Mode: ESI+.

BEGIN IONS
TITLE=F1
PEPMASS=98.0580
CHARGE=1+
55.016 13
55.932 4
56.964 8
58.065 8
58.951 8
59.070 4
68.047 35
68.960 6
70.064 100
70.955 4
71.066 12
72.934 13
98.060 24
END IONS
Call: Precursor loses CO to 70.064, CH2O to 68.047. Low-mass fragments fit 70.064 C4H8N+, 58.065 C3H8N+. Eluted at 1.2 min.

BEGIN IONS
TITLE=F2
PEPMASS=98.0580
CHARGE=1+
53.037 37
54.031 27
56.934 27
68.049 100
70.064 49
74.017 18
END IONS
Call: Precursor loses CH3NO to 53.037. Low-mass fragments fit 70.064 C4H8N+. Eluted at 1.2 min.

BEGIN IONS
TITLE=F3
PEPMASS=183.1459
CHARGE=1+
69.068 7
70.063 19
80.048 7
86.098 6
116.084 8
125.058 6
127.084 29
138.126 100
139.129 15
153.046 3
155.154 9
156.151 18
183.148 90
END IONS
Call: Precursor loses C4H8 to 127.084. Low-mass fragments fit 70.063 C4H8N+, 69.068 C5H9+. Eluted at 1.2 min.

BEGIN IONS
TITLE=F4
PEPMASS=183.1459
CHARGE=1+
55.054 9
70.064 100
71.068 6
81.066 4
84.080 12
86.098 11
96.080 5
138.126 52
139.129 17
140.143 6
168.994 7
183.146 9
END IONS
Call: Precursor loses CH3NO to 138.126. Eluted at 1.2 min.

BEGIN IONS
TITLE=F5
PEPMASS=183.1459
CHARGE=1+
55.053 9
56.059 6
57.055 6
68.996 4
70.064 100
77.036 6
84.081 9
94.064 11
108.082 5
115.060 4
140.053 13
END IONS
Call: Unknown. Eluted at 1.2 min.

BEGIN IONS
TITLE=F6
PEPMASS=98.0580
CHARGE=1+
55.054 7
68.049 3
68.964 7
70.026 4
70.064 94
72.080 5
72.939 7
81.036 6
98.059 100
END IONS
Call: Precursor loses CO to 70.064. Low-mass fragments fit 70.064 C4H8N+, 55.054 C4H7+. Eluted at 1.2 min.

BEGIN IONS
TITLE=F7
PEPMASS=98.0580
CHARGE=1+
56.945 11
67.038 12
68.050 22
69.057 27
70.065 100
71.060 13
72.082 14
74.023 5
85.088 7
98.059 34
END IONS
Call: Low-mass fragments fit 70.065 C4H8N+. Eluted at 1.2 min.

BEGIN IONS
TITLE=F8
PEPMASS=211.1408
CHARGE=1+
70.068 4
86.095 8 C5H12N+
127.080 1
153.021 3
183.148 15 C10H19N2O+ (loss of CO)
185.164 4
211.143 100 precursor
END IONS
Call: Ion C11H19N2O2+, likely [M+H]+ of C11H18N2O2; structure open. Eluted at 1.3 min.
Structure candidates for C11H18N2O2 [M+H]+, most likely first: Cyclo(proline-leucine), CC(C)CC1NC(=O)C2CCCN2C1=O, p=0.19; other, p=0.81

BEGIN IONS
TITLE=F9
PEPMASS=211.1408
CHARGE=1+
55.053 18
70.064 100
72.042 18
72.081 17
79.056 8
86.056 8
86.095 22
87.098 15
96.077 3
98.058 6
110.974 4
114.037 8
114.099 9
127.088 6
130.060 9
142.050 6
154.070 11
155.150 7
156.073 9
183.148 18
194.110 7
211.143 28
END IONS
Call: Low-mass fragments fit 86.095 C5H12N+, 72.081 C4H10N+, 70.064 C4H8N+, 55.053 C4H7+. Formula candidates: C6H19N4O4+ (score 0.45, explains 51%). Eluted at 1.3 min.

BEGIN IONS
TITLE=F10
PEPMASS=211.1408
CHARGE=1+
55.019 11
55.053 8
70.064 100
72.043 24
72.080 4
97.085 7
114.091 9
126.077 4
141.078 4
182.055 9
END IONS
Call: Low-mass fragments fit 72.043 C3H6NO+, 70.064 C4H8N+, 55.053 C4H7+. Eluted at 1.3 min.

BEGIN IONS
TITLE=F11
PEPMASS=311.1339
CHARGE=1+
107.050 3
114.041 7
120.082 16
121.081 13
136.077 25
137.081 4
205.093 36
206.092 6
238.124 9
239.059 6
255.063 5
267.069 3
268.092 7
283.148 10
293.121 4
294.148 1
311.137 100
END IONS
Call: Formula candidates: C13H19N4O5+ (score 0.32, explains 73%). Eluted at 1.3 min.

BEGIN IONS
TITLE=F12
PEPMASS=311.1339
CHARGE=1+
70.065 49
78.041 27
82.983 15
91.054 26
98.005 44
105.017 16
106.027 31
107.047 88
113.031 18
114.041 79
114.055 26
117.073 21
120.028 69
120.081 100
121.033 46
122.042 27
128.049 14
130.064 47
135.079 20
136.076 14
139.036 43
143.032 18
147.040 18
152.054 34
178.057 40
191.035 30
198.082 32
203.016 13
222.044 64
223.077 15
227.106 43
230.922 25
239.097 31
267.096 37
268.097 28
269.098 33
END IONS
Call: Low-mass fragments fit 128.049 C9H6N+, 105.017 C3H5O4+, 70.065 C4H8N+. Eluted at 1.3 min.

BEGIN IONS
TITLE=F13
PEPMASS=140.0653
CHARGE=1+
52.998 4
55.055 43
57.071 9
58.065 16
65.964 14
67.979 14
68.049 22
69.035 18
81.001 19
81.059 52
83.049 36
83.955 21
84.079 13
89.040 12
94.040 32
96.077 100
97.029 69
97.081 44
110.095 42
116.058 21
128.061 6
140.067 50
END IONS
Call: Precursor loses CO2 to 96.077. Low-mass fragments fit 84.079 C5H10N+. Eluted at 1.3 min.

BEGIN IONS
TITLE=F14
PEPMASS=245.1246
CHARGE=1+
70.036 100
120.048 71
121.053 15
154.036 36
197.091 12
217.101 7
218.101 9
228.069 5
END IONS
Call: Ion formula probably C12H18N2NaO2+. This ion alone may not settle the call. Eluted at 1.3 min.

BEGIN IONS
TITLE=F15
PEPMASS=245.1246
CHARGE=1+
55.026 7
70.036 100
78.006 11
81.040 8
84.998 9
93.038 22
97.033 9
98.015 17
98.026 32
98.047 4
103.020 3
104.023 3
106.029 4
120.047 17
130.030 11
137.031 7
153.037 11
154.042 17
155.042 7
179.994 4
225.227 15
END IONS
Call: Ion formula probably C12H18N2NaO2+. This ion alone may not settle the call. Some main peaks are unassigned, so the spectrum may be mixed. Eluted at 1.3 min.

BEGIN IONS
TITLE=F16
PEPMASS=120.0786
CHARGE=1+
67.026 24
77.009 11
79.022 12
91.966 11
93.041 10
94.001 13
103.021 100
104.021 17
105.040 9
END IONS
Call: Ion formula probably C6H11NNa+. This ion alone may not settle the call. Eluted at 1.3 min.

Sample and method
Sample origin: Antarctic bacteria
Instrument: Agilent QTOF
Medium: CGA
Treatment: sodium nitroprusside (SNP)
Study: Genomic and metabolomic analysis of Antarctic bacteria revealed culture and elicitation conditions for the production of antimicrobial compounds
